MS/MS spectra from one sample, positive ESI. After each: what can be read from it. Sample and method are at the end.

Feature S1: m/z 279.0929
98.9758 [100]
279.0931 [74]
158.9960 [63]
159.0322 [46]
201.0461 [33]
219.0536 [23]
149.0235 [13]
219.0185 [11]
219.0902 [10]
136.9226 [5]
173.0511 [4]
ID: Likely metal adduct ion. RT 18.0 min.

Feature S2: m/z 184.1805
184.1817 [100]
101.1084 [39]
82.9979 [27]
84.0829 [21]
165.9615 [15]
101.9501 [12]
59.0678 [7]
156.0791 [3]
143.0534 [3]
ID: Tentative composition C10H22N3+. Another ion of the same compound would help confirm this. RT 7.8 min.

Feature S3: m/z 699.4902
699.4920 [100] (C37H73NaO8P+ precursor)
601.5159 [26] (C37H70NaO4+ loss of H3PO4)
579.5344 [19] (C35H72NaO4+ loss of C2HO4P)
ID: C37H73NaO8P+; most likely C37H73O8P as [M+Na]+. No structure assigned. Class: Glycerophospholipids. RT 11.6 min.

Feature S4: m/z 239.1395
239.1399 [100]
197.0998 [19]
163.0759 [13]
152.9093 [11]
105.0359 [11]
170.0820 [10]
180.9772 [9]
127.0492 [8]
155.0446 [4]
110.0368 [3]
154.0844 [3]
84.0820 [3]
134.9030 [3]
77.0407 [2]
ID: Tentative composition C12H19N2O3+. Another ion of the same compound would help confirm this. RT 18.0 min.

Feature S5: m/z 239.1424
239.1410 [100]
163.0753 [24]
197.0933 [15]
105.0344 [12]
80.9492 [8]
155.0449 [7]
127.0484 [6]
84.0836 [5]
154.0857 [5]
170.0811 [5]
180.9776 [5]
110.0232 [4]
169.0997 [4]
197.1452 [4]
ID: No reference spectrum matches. Formula: undetermined. RT 12.4 min.

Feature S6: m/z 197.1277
197.1288 [100] (C10H17N2O2+ precursor)
155.0825 [54] (C7H11N2O2+ loss of C3H6)
113.0341 [39] (C4H5N2O2+ loss of C6H12)
137.1012 [20]
114.9516 [18]
112.0534 [18]
155.9806 [17]
155.1183 [15] (C8H15N2O+ loss of C2H2O)
113.0687 [13]
155.0484 [11]
154.9799 [11]
179.1092 [9]
72.0489 [9]
114.0915 [7] (C6H12NO+ loss of C4H5NO)
ID: C10H17N2O2+; most likely C10H16N2O2 as [M+H]+. No structure assigned. A better scan would help confirm this. RT 18.0 min.

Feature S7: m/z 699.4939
699.4928 [100] (C37H73NaO8P+ precursor)
601.5149 [29] (C37H70NaO4+ loss of H3PO4)
579.5350 [24] (C35H72NaO4+ loss of C2HO4P)
ID: C37H73NaO8P+; most likely C37H73O8P as [M+Na]+. No structure assigned. Class: Glycerophospholipids. RT 7.9 min.

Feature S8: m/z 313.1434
149.0222 [100] (C8H5O3+ loss of C11H16O)
91.0542 [68] (C7H7+)
313.1426 [46] (C19H21O4+ precursor)
205.0865 [18] (C12H13O3+ loss of C7H8O)
294.9257 [6]
239.0651 [4]
ID: Likely Benzyl butyl phthalate, CCCCOC(=O)c1ccccc1C(=O)OCc1ccccc1 or a close isomer (C19H20O4, [M+H]+). Class: Benzene and substituted derivatives. RT 18.1 min.
Candidates for C19H20O4 [M+H]+, with the chance of each: Benzyl butyl phthalate, CCCCOC(=O)c1ccccc1C(=O)OCc1ccccc1 (45%); not listed (55%)

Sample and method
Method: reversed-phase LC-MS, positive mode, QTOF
Run type: standard
Material: lipid standards
Dataset: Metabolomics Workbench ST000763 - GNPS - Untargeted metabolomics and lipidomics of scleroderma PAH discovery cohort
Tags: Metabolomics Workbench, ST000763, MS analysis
